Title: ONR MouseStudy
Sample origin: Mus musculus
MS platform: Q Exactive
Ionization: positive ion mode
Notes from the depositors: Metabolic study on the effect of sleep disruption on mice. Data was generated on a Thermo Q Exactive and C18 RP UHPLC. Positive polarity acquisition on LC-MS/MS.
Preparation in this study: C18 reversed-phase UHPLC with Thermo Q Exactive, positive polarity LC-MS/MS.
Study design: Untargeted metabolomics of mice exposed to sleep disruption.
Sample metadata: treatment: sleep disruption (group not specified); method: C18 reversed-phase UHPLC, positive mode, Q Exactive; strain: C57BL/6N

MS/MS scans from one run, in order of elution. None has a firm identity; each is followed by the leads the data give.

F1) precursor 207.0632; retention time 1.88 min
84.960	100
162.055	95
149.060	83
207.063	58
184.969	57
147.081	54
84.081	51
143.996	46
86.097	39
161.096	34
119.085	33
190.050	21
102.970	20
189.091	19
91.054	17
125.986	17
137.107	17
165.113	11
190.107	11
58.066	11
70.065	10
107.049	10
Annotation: Low-mass fragments fit 119.085 C9H11+, 91.054 C7H7+, 70.065 C4H8N+, 58.066 C3H8N+.

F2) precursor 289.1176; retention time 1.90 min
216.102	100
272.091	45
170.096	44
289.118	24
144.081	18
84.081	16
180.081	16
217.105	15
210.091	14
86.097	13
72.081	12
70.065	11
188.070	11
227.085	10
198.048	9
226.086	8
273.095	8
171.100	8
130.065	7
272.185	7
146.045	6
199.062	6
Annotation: [M+H]+ of C15H16N2O4; best candidate, uncertain: O=C(O)CCC1NC(C(=O)O)Cc2c1[nH]c1ccccc21. Likely class: Harmala alkaloids.
Peak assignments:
  m/z 70.065 C4H8N+
  m/z 72.081 C4H10N+
  m/z 84.081 C5H10N+
  m/z 86.097 C5H12N+
  m/z 130.065 C9H8N+
  m/z 144.081 C10H10N+
  m/z 146.045 C5H8NO4+
  m/z 170.096 C12H12N+
  m/z 180.081 C13H10N+
  m/z 188.070 C11H10NO2+
  m/z 210.091 C14H12NO+ (CH5NO3 lost)
  m/z 216.102 C13H14NO2+ (C2H3NO2 lost)
  m/z 226.086 C14H12NO2+ (CH5NO2 lost)
  m/z 272.091 C15H14NO4+ (NH3 lost)
  m/z 289.118 C15H17N2O4+ (precursor)
Possible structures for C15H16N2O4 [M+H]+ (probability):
  O=C(O)CCC1NC(C(=O)O)Cc2c1[nH]c1ccccc21: 54%
  O=C(O)CCC1(C(=O)O)NCCc2c1[nH]c1ccccc21: 4%
  something else: 42%

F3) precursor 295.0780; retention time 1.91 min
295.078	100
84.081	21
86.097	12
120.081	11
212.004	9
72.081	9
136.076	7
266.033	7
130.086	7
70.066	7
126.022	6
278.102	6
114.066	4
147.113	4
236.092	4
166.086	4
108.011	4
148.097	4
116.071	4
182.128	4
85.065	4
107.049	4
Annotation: C10H19N2O4S2+; most likely C10H18N2O4S2 as [M+H]+. No structure assigned. This scan alone may not settle the call.
Peak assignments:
  m/z 70.066 C4H8N+
  m/z 72.081 C4H10N+
  m/z 84.081 C5H10N+
  m/z 85.065 C5H9O+
  m/z 86.097 C5H12N+
  m/z 107.049 C7H7O+
  m/z 108.011 C2H6NO2S+
  m/z 116.071 C5H10NO2+
  m/z 120.081 C8H10N+
  m/z 126.022 C2H8NO3S+
  m/z 130.086 C6H12NO2+
  m/z 136.076 C8H10NO+
  m/z 147.113 C6H15N2O2+
  m/z 148.097 C6H14NO3+
  m/z 166.086 C9H12NO2+
  m/z 212.004 C5H10NO4S2+ (C5H9N lost)
  m/z 295.078 C10H19N2O4S2+ (precursor)
Possible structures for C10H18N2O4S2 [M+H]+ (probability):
  CCC(C)C1=NC(C(=O)NCCS(=O)(=O)O)CS1: 34%
  something else: 66%

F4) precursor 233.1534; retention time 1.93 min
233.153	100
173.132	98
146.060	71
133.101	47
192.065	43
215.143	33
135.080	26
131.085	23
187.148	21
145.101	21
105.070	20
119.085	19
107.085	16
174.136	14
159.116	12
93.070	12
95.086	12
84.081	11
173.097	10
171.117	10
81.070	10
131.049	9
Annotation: Precursor loses H2O to 215.143, CH2O2 to 187.148, C2H4O2 to 173.132. Low-mass fragments fit 173.132 C13H17+, 171.117 C13H15+, 159.116 C12H15+, 145.101 C11H13+, 133.101 C10H13+, 131.085 C10H11+, 119.085 C9H11+, 107.085 C8H11+, 105.070 C8H9+, 95.086 C7H11+, 93.070 C7H9+, 84.081 C5H10N+, 81.070 C6H9+.

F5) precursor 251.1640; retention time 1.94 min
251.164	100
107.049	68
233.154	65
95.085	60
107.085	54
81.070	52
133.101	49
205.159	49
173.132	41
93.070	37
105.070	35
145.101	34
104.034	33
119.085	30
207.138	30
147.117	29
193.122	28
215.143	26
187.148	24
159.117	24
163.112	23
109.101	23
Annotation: Precursor loses H2O to 233.154, 2 H2O to 215.143, CH2O2 to 205.159, CH2O2 + H2O to 187.148. Low-mass fragments fit 173.132 C13H17+, 159.117 C12H15+, 147.117 C11H15+, 145.101 C11H13+, 133.101 C10H13+, 119.085 C9H11+, 109.101 C8H13+, 107.085 C8H11+, 105.070 C8H9+, 95.085 C7H11+, 93.070 C7H9+, 81.070 C6H9+.

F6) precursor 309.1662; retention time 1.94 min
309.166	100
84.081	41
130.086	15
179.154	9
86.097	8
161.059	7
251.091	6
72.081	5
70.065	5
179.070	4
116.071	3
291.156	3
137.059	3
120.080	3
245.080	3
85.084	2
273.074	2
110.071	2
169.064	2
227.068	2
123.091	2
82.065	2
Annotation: Formula candidates: C13H21N6O3+ 0.62; C12H25N2O7+ 0.17; C13H29N2O2S2+ 0.11. Under C13H21N6O3+: fragment formulas: 291.156 C13H19N6O2+, 179.154 C11H19N2+, 137.059 C8H9O2+, 130.086 C6H12NO2+, 123.091 C7H11N2+, 120.080 C8H10N+, 116.071 C5H10NO2+, 110.071 C5H8N3+, 86.097 C5H12N+, 84.081 C5H10N+, 82.065 C5H8N+, 72.081 C4H10N+, 70.065 C4H8N+.

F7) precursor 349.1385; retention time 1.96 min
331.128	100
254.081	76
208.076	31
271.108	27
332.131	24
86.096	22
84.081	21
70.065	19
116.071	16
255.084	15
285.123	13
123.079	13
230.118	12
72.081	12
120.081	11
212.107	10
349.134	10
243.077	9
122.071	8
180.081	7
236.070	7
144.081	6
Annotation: Precursor loses H2O to 331.128, CH2O2 + H2O to 285.123. Formula candidates: C17H21N2O6+ 0.87. Top candidate: [M+H]+ of C17H20N2O6. Under C17H21N2O6+: peaks explained: 331.128 C17H19N2O5+, 285.123 C16H17N2O3+, 271.108 C15H15N2O3+, 254.081 C15H12NO3+, 243.077 C13H11N2O3+, 236.070 C15H10NO2+, 230.118 C14H16NO2+, 212.107 C14H14NO+, 208.076 C14H10NO+, 180.081 C13H10N+, 144.081 C10H10N+, 120.081 C8H10N+, 116.071 C5H10NO2+, 86.096 C5H12N+, 84.081 C5H10N+, 72.081 C4H10N+, 70.065 C4H8N+.

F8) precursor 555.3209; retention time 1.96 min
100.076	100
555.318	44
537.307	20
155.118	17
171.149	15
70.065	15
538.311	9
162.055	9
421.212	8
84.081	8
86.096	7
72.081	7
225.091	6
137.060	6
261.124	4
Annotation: Ion formula probably C30H43N4O6+. This scan alone may not settle the call.
Peak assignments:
  m/z 70.065 C4H8N+
  m/z 72.081 C4H10N+
  m/z 84.081 C5H10N+
  m/z 86.096 C5H12N+
  m/z 100.076 C5H10NO+
  m/z 137.060 C8H9O2+
  m/z 155.118 C8H15N2O+
  m/z 162.055 C9H8NO2+
  m/z 171.149 C9H19N2O+
  m/z 225.091 C15H13O2+
  m/z 261.124 C14H17N2O3+
  m/z 421.212 C25H29N2O4+
  m/z 537.307 C30H41N4O5+ (H2O lost)
  m/z 555.318 C30H43N4O6+ (precursor)
